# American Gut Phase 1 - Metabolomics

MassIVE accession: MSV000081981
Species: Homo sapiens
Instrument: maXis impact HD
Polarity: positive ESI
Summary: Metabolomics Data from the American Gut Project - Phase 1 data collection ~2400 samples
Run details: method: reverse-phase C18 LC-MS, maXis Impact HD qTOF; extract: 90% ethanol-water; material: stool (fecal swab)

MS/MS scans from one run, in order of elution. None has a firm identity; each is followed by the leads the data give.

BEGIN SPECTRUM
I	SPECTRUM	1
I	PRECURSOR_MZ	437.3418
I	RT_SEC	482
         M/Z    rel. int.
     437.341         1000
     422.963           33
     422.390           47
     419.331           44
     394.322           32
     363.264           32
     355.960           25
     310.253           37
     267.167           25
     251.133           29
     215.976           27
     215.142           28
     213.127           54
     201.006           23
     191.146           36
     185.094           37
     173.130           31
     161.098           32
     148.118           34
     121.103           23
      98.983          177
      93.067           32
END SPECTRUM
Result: Tentative composition C30H45O2+. This scan alone may not settle the call.

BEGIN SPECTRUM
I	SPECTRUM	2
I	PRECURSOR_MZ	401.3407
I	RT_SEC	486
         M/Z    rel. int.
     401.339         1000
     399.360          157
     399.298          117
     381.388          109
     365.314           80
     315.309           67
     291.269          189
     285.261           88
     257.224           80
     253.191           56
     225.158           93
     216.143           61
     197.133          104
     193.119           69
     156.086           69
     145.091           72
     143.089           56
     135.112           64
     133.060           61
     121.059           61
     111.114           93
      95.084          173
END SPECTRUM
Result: Ion formula C27H45O2+; adduct and structure open. This scan alone may not settle the call.

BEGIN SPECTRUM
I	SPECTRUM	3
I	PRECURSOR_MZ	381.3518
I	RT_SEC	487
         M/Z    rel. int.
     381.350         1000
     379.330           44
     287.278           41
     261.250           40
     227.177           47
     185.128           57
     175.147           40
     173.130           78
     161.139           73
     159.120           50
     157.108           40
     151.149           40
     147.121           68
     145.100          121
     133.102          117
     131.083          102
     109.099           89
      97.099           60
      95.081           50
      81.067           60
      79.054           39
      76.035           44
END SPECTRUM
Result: Tentative composition C28H45+.

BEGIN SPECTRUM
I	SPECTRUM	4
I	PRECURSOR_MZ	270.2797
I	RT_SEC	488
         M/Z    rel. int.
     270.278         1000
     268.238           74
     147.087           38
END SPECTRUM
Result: Ion formula C17H36NO+; adduct and structure open. This scan alone may not settle the call.

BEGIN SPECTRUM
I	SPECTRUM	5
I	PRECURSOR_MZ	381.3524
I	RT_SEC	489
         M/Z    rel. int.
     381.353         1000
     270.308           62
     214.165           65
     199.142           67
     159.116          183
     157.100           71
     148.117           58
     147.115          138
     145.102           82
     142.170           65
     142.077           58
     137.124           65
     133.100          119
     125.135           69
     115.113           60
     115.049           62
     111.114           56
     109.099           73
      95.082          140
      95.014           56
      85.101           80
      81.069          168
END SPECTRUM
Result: Tentative composition C28H45+.

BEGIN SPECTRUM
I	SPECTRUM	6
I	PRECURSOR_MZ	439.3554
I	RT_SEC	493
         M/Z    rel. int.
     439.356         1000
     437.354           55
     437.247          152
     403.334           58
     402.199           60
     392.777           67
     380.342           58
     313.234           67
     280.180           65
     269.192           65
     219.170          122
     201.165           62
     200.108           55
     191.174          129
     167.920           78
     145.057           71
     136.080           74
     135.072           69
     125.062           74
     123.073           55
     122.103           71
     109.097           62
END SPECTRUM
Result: Tentative composition C30H47O2+. This scan alone may not settle the call.

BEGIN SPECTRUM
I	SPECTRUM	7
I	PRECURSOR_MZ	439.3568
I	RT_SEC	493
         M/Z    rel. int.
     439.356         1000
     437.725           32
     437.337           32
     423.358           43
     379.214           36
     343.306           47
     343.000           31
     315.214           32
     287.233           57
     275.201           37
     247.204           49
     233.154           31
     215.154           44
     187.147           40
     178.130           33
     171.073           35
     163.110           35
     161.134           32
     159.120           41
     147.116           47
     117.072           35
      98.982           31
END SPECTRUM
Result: Tentative composition C30H47O2+.

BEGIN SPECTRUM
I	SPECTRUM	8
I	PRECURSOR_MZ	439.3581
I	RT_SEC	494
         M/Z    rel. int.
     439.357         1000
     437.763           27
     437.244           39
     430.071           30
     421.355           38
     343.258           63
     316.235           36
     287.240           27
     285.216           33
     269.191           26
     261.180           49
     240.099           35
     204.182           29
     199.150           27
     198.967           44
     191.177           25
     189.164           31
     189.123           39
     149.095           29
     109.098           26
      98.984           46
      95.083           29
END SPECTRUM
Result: Tentative composition C30H47O2+. This scan alone may not settle the call.

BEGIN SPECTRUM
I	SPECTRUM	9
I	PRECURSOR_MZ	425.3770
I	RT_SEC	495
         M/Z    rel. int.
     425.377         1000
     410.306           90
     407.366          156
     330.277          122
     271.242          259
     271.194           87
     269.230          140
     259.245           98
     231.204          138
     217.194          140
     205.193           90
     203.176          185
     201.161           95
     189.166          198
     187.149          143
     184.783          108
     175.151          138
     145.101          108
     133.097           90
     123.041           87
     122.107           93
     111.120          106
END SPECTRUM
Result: Ion formula C30H49O+; adduct and structure open.

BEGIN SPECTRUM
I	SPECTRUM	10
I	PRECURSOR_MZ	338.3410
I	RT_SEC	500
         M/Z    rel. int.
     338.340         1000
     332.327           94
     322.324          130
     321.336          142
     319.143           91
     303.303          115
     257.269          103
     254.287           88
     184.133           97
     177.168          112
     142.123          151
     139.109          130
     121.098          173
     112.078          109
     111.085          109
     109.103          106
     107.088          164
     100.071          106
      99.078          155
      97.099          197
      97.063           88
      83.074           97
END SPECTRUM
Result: Ion formula C22H44NO+; adduct and structure open. This scan alone may not settle the call.

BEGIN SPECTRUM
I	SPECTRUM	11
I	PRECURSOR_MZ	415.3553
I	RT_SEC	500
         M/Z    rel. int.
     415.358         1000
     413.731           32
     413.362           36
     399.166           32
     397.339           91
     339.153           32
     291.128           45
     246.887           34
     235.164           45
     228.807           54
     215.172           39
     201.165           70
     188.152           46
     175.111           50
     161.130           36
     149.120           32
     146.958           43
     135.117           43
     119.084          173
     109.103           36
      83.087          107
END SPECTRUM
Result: Tentative composition C28H47O2+. This scan alone may not settle the call.

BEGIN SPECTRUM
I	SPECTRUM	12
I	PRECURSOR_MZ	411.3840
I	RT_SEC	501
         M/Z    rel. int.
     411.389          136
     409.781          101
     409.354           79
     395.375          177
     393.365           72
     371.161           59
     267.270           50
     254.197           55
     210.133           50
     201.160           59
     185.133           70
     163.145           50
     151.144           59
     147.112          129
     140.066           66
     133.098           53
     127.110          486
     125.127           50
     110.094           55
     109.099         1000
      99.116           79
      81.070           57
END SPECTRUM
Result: Ion formula C26H51O3+; adduct and structure open. This scan alone may not settle the call. Much of the strong signal is not assigned to this ion.

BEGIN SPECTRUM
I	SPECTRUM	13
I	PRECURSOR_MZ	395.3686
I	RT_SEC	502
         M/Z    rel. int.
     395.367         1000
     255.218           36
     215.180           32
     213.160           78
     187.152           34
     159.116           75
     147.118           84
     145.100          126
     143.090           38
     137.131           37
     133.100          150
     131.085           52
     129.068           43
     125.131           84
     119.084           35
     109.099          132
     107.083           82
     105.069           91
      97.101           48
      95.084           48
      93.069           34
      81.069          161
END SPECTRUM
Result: Ion formula C29H47+; adduct and structure open. This scan alone may not settle the call.

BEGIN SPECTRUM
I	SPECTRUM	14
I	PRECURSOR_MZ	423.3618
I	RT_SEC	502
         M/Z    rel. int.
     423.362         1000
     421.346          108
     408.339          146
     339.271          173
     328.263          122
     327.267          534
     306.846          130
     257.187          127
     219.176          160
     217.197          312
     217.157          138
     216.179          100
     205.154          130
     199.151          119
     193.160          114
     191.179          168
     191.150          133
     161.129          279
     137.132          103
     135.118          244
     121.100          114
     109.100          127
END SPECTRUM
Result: Tentative composition C30H47O+.

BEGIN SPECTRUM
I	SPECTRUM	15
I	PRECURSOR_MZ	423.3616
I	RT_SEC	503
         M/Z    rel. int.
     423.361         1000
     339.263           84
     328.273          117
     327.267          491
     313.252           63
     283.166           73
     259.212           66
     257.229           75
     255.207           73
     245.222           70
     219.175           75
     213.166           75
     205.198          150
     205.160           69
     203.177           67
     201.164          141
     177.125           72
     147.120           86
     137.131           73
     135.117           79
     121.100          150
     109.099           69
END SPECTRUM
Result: Tentative composition C30H47O+.

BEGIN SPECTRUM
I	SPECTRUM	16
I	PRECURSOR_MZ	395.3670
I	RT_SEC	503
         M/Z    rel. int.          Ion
     395.367         1000  precursor
     275.270           36
     255.210           28    C19H27+
     241.196           38    C18H25+
     213.163           27    C16H21+
     201.163           38    C15H21+
     175.147           29    C13H19+
     173.131           67    C13H17+
     161.131           27    C12H17+
     159.116           96    C12H15+
     157.100           24    C12H13+
     147.114           63
     145.100          157    C11H13+
     137.131           40    C10H17+
     133.100           88
     131.086           49    C10H11+
     121.100           24
     117.068           30
     109.099           54
     107.084           24
      85.101           36     C6H13+
      81.069           67      C6H9+
END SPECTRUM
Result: Tentative composition C29H47+. Class: Steroids and steroid derivatives.
Ranked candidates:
Ikshusterol, CCC(CCC(C)C1CCC2C3C(O)C=C4CC(O)CCC4(C)C3CCC12C)C(C)C as [M+H-2H2O]+ 0.19
Stigmast-4-ene-3,6-diol, CCC(CCC(C)C1CCC2C3CC(O)C4=CC(O)CCC4(C)C3CCC12C)C(C)C as [M+H-2H2O]+ 0.04
CCC(CCC(C)C1CCC2C3C=CC4=CC=CCC4(C)C3CCC12C)C(C)C as [M+H]+ 0.04
other 0.73

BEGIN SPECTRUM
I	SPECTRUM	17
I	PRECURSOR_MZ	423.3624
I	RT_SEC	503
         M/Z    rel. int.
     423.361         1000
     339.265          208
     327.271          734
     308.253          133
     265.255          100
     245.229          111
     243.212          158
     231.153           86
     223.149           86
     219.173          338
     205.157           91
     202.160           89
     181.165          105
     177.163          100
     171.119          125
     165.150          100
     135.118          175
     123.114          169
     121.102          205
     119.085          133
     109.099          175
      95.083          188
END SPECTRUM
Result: Tentative composition C30H47O+. This scan alone may not settle the call.

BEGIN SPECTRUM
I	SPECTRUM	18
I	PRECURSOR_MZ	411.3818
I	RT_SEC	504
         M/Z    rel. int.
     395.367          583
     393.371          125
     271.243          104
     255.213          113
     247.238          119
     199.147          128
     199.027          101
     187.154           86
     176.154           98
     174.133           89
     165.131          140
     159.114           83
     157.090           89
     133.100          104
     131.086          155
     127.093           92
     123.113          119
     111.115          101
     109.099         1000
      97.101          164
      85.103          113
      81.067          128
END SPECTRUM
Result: Tentative composition C26H51O3+. This scan alone may not settle the call. Much of the strong signal is not assigned to this ion.

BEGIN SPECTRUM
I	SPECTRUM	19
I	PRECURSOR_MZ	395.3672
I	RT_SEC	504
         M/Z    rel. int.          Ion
     395.367         1000  precursor
     255.210           28    C19H27+
     213.163           30    C16H21+
     173.131           52
     161.131           32
     159.116          107    C12H15+
     157.099           30
     147.117           78    C11H15+
     145.099           94
     135.114           24
     133.100           97    C10H13+
     131.085           58    C10H11+
     111.115           27
     109.101           44     C8H13+
     107.085           30     C8H11+
     105.067           28
      97.098           24
      95.084           28
      93.069           26      C7H9+
      85.100           24
      83.083           27
      81.069           99      C6H9+
END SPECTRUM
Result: Tentative composition C29H47+.
Ranked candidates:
Ikshusterol, CCC(CCC(C)C1CCC2C3C(O)C=C4CC(O)CCC4(C)C3CCC12C)C(C)C as [M+H-2H2O]+ 0.19
Stigmast-4-ene-3,6-diol, CCC(CCC(C)C1CCC2C3CC(O)C4=CC(O)CCC4(C)C3CCC12C)C(C)C as [M+H-2H2O]+ 0.04
CCC(CCC(C)C1CCC2C3C=CC4=CC=CCC4(C)C3CCC12C)C(C)C as [M+H]+ 0.04
other 0.73

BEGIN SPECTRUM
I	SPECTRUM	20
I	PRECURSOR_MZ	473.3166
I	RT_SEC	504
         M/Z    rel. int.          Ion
     473.318         1000  precursor
     471.399           55
     471.335          248
     471.292           38
     457.482           44
     422.018           38
     419.265           63
     418.252          154
     417.463           44
     417.258          490
     417.194           43
     364.175           39
     362.194          177
     361.192          697 C21H30O3P+
     315.773           42
     306.325           46
     306.129          154
     305.129          362 C17H22O3P+
     251.048           38
     250.073           67
     249.067          480 C13H14O3P+
     217.157           42
END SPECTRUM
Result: C29H46O3P+; most likely C29H45O3P as [M+H]+. No structure assigned. This scan alone may not settle the call.
Ranked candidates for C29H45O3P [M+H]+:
bis(2,4-ditert-butylphenyl) methyl phosphite, COP(Oc1ccc(C(C)(C)C)cc1C(C)(C)C)Oc1ccc(C(C)(C)C)cc1C(C)(C)C 0.24
CC(C)(C)c1ccc(OP(C)(=O)Oc2ccc(C(C)(C)C)cc2C(C)(C)C)c(C(C)(C)C)c1 0.07
Cc1cc(C(C)(C)C)c(OP(O)Oc2ccc(C(C)(C)C)cc2C(C)(C)C)c(C(C)(C)C)c1 0.03
other 0.66

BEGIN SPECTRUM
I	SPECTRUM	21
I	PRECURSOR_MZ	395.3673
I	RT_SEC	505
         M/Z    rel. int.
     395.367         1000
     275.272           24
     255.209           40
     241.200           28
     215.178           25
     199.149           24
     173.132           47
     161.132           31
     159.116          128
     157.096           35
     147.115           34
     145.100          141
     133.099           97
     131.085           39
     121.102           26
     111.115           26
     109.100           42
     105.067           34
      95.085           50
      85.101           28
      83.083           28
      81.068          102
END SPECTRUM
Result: Tentative composition C29H47+.

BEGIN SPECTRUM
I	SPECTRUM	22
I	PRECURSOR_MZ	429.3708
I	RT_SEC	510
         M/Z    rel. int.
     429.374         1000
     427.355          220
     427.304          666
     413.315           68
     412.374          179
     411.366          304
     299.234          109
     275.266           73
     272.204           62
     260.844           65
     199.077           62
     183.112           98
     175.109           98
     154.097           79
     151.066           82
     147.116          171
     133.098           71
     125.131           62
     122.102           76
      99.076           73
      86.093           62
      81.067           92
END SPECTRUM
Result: Ion formula C29H49O2+; adduct and structure open. This scan alone may not settle the call.
